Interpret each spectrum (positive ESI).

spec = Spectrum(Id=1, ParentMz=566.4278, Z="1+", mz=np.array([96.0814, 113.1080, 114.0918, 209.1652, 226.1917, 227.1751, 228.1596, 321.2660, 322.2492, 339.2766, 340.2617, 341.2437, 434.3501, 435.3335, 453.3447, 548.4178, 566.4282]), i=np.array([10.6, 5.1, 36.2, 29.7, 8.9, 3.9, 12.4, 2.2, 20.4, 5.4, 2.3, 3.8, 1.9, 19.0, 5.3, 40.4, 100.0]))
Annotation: [M+H]+ of C30H55N5O5; best candidate, uncertain: O=C1CCCCCNC(=O)CCCCCNC(=O)CCCCCNC(=O)CCCCCNC(=O)CCCCCN1. tR 206 s.
Structure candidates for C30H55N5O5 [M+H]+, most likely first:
  O=C1CCCCCNC(=O)CCCCCNC(=O)CCCCCNC(=O)CCCCCNC(=O)CCCCCN1: 58%
  none of these: 42%
Peak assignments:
  96.0814 = C6H10N+
  113.1080 = C6H13N2+
  114.0918 = C6H12NO+
  209.1652 = C12H21N2O+
  226.1917 = C12H24N3O+
  228.1596 = C12H22NO3+
  322.2492 = C18H32N3O2+
  339.2766 = C18H35N4O2+
  340.2617 = C18H34N3O3+
  434.3501 = C24H44N5O2+
  435.3335 = C24H43N4O3+
  453.3447 = C24H45N4O4+
  548.4178 = C30H54N5O4+
  566.4282 = C30H56N5O5+ (precursor)

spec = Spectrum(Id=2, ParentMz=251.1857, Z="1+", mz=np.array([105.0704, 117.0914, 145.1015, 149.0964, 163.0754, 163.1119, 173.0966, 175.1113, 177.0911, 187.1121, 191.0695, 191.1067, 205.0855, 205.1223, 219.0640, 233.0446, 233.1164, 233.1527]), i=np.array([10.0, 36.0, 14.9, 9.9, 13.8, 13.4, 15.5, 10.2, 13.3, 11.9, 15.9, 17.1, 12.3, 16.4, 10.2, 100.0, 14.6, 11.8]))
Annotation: Best ion formula, uncertain: C12H27O5+. This scan alone may not settle the call. Some main peaks are unassigned, so the spectrum may be mixed. tR 204 s.

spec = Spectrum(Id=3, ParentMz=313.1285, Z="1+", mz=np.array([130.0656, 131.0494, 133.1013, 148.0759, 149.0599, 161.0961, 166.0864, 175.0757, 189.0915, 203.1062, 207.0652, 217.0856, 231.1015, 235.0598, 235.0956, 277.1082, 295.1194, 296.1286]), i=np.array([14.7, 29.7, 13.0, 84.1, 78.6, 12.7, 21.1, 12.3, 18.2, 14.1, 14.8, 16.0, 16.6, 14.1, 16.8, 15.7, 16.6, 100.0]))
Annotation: Ion C15H21O7+, likely [M+H]+ of C15H20O7; structure open. tR 186 s.

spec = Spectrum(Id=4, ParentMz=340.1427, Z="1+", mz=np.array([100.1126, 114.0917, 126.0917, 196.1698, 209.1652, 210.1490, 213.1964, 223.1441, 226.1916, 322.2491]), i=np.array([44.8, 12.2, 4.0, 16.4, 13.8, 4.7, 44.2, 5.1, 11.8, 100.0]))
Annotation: Small ions: 114.0917 C6H12NO+, 100.1126 C6H14N+. tR 188 s.

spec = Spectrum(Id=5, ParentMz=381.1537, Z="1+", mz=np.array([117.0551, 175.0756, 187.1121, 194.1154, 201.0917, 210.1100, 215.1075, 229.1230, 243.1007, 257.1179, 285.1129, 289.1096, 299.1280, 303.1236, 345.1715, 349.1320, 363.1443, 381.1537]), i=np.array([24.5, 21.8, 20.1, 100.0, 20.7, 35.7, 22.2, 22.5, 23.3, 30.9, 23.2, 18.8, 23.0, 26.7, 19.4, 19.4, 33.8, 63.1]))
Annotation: Losses from the precursor: H2O to 363.1443, C6H12O6 to 201.0917. Tentative formulas, best first: C19H25O8+, score 0.88. The first would be C19H24O8 as [M+H]+. Assuming C19H25O8+: fragments: 363.1443 C19H23O7+, 303.1236 C17H19O5+, 299.1280 C18H19O4+, 289.1096 C16H17O5+, 285.1129 C17H17O4+, 257.1179 C16H17O3+, 229.1230 C15H17O2+, 215.1075 C14H15O2+, 201.0917 C13H13O2+, 187.1121 C13H15O+, 175.0756 C11H11O2+, 117.0551 C5H9O3+. tR 219 s.

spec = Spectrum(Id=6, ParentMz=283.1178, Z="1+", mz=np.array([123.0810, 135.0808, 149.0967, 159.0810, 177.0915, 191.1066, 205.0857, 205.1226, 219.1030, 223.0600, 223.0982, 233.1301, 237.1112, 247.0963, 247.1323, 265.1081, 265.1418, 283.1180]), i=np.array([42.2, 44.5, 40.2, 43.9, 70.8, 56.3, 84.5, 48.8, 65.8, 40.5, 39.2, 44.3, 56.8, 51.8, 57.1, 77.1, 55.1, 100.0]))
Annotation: Composition C14H19O6+; not identified further. tR 187 s.
Peak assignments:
  123.0810 = C8H11O+
  135.0808 = C9H11O+
  149.0967 = C10H13O+
  159.0810 = C11H11O+
  177.0915 = C11H13O2+
  191.1066 = C12H15O2+
  205.1226 = C13H17O2+
  219.1030 = C13H15O3+
  223.0600 = C11H11O5+
  223.0982 = C12H15O4+
  247.0963 = C14H15O4+
  265.1081 = C14H17O5+
  283.1180 = C14H19O6+ (precursor)

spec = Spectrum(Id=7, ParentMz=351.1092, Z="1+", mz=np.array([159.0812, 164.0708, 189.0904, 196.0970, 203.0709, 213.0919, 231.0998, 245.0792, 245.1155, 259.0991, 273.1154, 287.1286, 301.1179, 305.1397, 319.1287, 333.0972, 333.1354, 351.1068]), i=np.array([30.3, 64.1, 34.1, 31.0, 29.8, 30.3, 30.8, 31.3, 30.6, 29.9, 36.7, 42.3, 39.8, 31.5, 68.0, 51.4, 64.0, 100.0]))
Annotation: Best ion formula, uncertain: C17H19O8+. This scan alone may not settle the call. tR 195 s.

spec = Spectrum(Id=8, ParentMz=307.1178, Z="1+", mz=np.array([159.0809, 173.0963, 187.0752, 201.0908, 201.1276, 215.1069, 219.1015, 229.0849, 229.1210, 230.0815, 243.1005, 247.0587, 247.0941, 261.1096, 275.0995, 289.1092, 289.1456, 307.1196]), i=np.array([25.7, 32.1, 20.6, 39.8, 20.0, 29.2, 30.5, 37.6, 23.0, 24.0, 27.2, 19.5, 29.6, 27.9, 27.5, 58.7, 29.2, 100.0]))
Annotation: Composition C16H19O6+; not identified further. This scan alone may not settle the call. tR 206 s.
Peak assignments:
  159.0809 = C11H11O+
  173.0963 = C12H13O+
  187.0752 = C12H11O2+
  201.1276 = C14H17O+
  215.1069 = C14H15O2+
  219.1015 = C13H15O3+
  289.1092 = C16H17O5+
  307.1196 = C16H19O6+ (precursor)

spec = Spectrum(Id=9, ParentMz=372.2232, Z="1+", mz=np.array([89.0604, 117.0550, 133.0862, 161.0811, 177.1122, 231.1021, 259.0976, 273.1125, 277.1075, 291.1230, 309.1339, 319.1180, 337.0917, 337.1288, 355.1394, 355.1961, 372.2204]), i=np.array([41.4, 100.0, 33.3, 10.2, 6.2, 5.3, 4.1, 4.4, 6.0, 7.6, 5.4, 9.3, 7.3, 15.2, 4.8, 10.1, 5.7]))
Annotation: Tentatively COC(=O)COCCOCCOCCOCCOCCOCCO or a related isomer (C15H30O9, [M+NH4]+). Class: Carboxylic acids and derivatives. tR 190 s.
Structure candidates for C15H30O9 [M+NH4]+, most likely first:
  COC(=O)COCCOCCOCCOCCOCCOCCO: 17%
  O=C(O)CCOCCOCCOCCOCCOCCOCCO: 4%
  none of these: 79%
Peak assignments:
  89.0604 = C4H9O2+
  117.0550 = C5H9O3+
  133.0862 = C6H13O3+
  161.0811 = C7H13O4+
  177.1122 = C8H17O4+
  355.1961 = C15H31O9+
  372.2204 = C15H34NO9+ (precursor)

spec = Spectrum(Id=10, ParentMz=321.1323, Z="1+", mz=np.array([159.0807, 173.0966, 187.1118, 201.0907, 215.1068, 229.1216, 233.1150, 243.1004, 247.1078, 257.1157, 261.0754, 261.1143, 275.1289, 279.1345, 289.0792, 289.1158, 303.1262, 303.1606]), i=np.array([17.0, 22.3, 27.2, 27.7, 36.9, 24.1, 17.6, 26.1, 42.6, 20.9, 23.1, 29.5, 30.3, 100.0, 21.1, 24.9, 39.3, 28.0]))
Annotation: Losses from the precursor: CH2O2 to 275.1289, C6H10O5 to 159.0807. tR 218 s.

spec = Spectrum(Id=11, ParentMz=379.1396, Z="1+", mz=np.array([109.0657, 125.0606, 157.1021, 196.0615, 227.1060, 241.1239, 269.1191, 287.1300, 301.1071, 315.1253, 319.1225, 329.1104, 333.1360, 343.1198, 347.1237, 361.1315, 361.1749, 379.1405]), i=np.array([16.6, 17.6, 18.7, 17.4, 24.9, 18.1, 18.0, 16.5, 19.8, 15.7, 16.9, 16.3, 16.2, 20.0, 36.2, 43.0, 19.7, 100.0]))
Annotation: Best ion formula, uncertain: C19H23O8+. tR 200 s.
Peak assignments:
  109.0657 = C7H9O+
  125.0606 = C7H9O2+
  157.1021 = C12H13+
  241.1239 = C16H17O2+
  269.1191 = C17H17O3+
  287.1300 = C17H19O4+
  301.1071 = C17H17O5+
  315.1253 = C18H19O5+
  333.1360 = C18H21O6+
  343.1198 = C19H19O6+
  361.1315 = C19H21O7+
  379.1405 = C19H23O8+ (precursor)

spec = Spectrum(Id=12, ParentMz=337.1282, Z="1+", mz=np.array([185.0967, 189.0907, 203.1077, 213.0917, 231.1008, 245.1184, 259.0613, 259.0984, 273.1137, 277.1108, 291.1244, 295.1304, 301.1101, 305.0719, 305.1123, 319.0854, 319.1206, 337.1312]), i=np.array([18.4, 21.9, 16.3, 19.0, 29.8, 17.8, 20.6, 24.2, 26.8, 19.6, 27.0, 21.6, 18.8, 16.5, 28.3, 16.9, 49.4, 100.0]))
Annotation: Composition C17H21O7+; not identified further. tR 192 s.
Peak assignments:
  185.0967 = C13H13O+
  203.1077 = C13H15O2+
  213.0917 = C14H13O2+
  245.1184 = C15H17O3+
  259.0613 = C14H11O5+
  259.0984 = C15H15O4+
  273.1137 = C16H17O4+
  291.1244 = C16H19O5+
  337.1312 = C17H21O7+ (precursor)

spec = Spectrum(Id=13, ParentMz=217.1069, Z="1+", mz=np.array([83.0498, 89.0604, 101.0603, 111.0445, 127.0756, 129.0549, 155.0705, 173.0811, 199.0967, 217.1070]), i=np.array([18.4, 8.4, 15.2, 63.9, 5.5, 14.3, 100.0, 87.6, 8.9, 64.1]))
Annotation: [M+H]+ of C10H16O5; best candidate, uncertain: Lactone G (AA-DEG), O=C1CCCCC(=O)OCCOCCO1. tR 209 s.
Structure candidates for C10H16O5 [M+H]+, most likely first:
  Lactone G (AA-DEG), O=C1CCCCC(=O)OCCOCCO1: 62%
  none of these: 38%
Peak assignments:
  83.0498 = C5H7O+
  89.0604 = C4H9O2+
  101.0603 = C5H9O2+
  111.0445 = C6H7O2+
  127.0756 = C7H11O2+
  129.0549 = C6H9O3+
  155.0705 = C8H11O3+
  173.0811 = C8H13O4+
  199.0967 = C10H15O4+
  217.1070 = C10H17O5+ (precursor)

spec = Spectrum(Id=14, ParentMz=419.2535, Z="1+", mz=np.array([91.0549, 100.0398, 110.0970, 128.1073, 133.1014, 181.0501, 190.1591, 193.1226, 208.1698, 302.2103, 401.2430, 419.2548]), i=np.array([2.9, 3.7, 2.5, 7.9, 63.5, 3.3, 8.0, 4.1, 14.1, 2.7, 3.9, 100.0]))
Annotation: Tentative formulas, best first: C23H35N2O5+, score 0.58. The first would be C23H34N2O5 as [M+H]+. Assuming C23H35N2O5+: fragment formulas: 208.1698 C13H22NO+, 193.1226 C12H17O2+, 190.1591 C13H20N+, 181.0501 C9H9O4+, 133.1014 C10H13+, 128.1073 C7H14NO+, 110.0970 C7H12N+, 100.0398 C4H6NO2+, 91.0549 C7H7+. tR 201 s.

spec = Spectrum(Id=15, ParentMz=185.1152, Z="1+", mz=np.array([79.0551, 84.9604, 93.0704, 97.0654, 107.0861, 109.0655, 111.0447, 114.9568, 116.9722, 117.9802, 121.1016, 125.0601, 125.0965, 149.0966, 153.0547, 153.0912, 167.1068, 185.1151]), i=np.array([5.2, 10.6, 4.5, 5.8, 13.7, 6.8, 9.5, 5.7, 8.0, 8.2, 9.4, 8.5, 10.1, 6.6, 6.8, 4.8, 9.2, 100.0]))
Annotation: Small ions: 111.0447 C6H7O2+, 109.0655 C7H9O+. tR 212 s.

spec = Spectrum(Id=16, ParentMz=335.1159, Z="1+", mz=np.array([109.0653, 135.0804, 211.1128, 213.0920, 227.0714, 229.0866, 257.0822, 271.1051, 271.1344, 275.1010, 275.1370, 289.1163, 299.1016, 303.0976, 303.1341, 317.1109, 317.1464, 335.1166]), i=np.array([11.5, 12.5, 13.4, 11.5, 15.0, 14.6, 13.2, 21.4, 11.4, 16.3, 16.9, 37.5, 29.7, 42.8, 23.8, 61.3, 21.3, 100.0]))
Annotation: Small ions: 109.0653 C7H9O+. tR 184 s.

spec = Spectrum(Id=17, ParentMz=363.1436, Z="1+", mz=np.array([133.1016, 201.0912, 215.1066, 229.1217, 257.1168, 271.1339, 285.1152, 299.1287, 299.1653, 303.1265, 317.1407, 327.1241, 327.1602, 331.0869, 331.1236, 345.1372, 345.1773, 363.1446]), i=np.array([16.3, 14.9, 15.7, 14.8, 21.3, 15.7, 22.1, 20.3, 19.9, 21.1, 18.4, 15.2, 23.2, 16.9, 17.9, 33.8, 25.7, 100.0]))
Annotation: Best ion formula, uncertain: C19H23O7+. tR 217 s.
Peak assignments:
  133.1016 = C10H13+
  201.0912 = C13H13O2+
  215.1066 = C14H15O2+
  271.1339 = C17H19O3+
  299.1287 = C18H19O4+
  317.1407 = C18H21O5+
  327.1241 = C19H19O5+
  363.1446 = C19H23O7+ (precursor)

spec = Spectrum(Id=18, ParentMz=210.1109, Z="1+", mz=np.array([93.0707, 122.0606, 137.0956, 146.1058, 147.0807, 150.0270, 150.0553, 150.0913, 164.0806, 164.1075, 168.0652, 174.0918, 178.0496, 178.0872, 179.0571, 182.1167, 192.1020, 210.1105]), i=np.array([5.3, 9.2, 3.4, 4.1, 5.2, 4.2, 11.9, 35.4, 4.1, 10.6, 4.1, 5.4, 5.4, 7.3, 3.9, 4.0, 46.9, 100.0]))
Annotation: Composition C9H17NNaO3+; not identified further. This ion alone may not settle the call. tR 191 s.

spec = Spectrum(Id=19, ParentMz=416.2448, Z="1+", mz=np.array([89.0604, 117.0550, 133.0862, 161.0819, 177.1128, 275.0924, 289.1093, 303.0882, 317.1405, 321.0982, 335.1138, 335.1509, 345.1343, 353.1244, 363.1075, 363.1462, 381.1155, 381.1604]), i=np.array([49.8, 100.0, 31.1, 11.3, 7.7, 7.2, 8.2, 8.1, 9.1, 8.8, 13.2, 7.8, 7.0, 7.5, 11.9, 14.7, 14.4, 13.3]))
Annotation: Small ions: 117.0550 C5H9O3+, 89.0604 C4H9O2+. Possible markers: 89.0604 (polyethylene glycol unit). Tentative formulas, best first: C24H34NO5+, score 0.20. tR 196 s.

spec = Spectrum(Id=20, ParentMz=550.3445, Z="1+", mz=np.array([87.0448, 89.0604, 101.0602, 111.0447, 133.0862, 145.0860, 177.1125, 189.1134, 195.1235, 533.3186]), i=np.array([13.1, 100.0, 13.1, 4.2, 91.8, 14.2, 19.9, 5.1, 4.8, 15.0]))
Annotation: Tentatively OCCOCCOCCOCC(COCCOCCO)(COCCOCCO)COCCOCCO or a related isomer (C23H48O13, [M+NH4]+). tR 184 s.
Peak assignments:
  87.0448 = C4H7O2+
  89.0604 = C4H9O2+
  101.0602 = C5H9O2+
  111.0447 = C6H7O2+
  133.0862 = C6H13O3+
  145.0860 = C7H13O3+
  177.1125 = C8H17O4+
  189.1134 = C9H17O4+
  195.1235 = C8H19O5+
  533.3186 = C23H49O13+

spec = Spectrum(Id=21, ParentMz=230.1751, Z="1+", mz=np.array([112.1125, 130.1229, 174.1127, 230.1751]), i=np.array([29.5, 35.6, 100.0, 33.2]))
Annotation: Likely Icaridin, CCC(C)OC(=O)N1CCCCC1CCO (C12H23NO3, [M+H]+). Class: Piperidines. tR 193 s.
Structure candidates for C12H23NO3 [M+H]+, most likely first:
  Icaridin, CCC(C)OC(=O)N1CCCCC1CCO: 81%
  none of these: 19%
Peak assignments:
  112.1125 = C7H14N+
  130.1229 = C7H16NO+ from *N1CCCCC1CCO
  174.1127 = C8H16NO3+ from *OC(=O)N1CCCCC1CCO
  230.1751 = C12H24NO3+ (precursor)

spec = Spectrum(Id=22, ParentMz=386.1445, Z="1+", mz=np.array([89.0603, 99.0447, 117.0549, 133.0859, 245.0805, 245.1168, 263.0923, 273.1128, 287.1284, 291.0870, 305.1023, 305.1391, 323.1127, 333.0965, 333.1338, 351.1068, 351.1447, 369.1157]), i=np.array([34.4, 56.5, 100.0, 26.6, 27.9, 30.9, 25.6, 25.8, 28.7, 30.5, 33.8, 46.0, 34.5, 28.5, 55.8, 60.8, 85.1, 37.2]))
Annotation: Composition C17H24NO9+; not identified further. This scan alone may not settle the call. tR 198 s.
Peak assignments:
  89.0603 = C4H9O2+
  99.0447 = C5H7O2+
  117.0549 = C5H9O3+
  133.0859 = C6H13O3+
  263.0923 = C14H15O5+
  273.1128 = C16H17O4+
  291.0870 = C15H15O6+
  305.1023 = C16H17O6+
  323.1127 = C16H19O7+

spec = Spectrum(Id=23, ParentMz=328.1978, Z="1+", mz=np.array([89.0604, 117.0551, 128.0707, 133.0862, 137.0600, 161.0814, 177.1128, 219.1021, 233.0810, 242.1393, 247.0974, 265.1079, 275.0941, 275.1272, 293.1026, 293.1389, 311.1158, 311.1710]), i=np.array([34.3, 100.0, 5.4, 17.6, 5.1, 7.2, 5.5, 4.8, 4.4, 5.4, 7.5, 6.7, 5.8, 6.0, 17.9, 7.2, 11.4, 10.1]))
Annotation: Tentatively COC(=O)COCCOCCOCCOCCOCCO or a related isomer (C13H26O8, [M+NH4]+). tR 183 s.
Structure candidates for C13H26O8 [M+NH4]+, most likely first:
  COC(=O)COCCOCCOCCOCCOCCO: 24%
  none of these: 76%
Peak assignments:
  89.0604 = C4H9O2+
  117.0551 = C5H9O3+
  133.0862 = C6H13O3+
  137.0600 = C8H9O2+
  161.0814 = C7H13O4+
  177.1128 = C8H17O4+
  242.1393 = C12H20NO4+
  311.1710 = C13H27O8+

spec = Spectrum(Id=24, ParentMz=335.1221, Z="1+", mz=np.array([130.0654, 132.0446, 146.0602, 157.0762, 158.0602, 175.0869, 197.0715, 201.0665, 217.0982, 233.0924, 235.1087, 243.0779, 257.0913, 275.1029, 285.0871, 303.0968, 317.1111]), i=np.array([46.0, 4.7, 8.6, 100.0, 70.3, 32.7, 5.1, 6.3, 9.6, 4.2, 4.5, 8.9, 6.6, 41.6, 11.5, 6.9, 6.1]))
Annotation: Reads as calcium adduct ion (CaC8H24N4O6Na+). tR 215 s.

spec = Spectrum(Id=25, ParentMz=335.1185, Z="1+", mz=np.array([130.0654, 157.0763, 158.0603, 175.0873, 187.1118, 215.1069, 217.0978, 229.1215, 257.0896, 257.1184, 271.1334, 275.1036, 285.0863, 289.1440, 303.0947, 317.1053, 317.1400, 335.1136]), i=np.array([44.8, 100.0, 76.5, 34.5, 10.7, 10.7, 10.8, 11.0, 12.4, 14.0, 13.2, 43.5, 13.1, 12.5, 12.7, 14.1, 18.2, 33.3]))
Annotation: Small ions: 157.0763 C10H9N2+, 130.0654 C9H8N+. Possible markers: 130.0654 (indole methylene). tR 216 s.

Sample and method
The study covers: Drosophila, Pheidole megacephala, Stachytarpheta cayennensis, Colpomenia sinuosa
MS platform: Q Exactive
Sample: material: seawater dissolved organic matter; method: C18 reverse phase, positive mode, Q Exactive; extract: methanol (100%); latitude and longitude as deposited: 21.63 N, 158.05 W
Dataset: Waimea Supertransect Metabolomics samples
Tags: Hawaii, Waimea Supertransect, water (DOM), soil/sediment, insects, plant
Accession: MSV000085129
